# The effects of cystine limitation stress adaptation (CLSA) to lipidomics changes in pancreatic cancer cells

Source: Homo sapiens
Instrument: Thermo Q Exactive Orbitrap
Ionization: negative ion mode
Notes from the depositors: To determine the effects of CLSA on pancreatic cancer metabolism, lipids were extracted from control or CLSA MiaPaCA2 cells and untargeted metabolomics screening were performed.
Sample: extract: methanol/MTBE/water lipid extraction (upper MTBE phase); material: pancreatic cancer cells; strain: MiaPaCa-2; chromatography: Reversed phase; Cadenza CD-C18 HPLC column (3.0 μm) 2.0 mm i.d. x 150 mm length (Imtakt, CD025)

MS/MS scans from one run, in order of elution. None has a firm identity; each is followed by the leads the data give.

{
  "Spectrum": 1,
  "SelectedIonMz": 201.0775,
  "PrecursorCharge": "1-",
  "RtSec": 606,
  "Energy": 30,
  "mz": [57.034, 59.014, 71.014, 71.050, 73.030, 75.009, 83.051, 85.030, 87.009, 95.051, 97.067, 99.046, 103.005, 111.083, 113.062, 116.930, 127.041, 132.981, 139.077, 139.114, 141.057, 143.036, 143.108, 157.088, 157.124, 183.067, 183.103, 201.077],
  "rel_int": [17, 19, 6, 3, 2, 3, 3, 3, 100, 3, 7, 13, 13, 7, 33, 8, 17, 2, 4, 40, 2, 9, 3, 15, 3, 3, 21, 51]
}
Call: Losses from the precursor: CO2 to 157.088. Tentative composition C9H13O5-. Confidence 0.85.

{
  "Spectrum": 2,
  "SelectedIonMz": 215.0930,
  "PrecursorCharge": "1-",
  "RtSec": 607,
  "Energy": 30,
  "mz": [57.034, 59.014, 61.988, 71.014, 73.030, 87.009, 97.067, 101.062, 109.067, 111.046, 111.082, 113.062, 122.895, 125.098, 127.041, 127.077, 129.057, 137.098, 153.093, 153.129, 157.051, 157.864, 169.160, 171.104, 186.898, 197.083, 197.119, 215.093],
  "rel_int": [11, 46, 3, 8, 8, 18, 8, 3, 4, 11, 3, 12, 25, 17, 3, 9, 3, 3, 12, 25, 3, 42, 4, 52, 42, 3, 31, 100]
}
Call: Losses from the precursor: CO2 to 171.104. Tentative composition C10H15O5-. The call may need more than this one scan. Confidence 0.70. The spectrum may be mixed.

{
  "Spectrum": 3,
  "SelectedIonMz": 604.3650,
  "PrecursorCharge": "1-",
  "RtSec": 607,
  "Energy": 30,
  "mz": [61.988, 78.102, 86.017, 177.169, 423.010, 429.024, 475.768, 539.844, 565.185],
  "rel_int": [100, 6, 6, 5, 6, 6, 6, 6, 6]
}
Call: Formula candidates: C37H50NO6- 0.26; C30H55NO9P- 0.17. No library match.
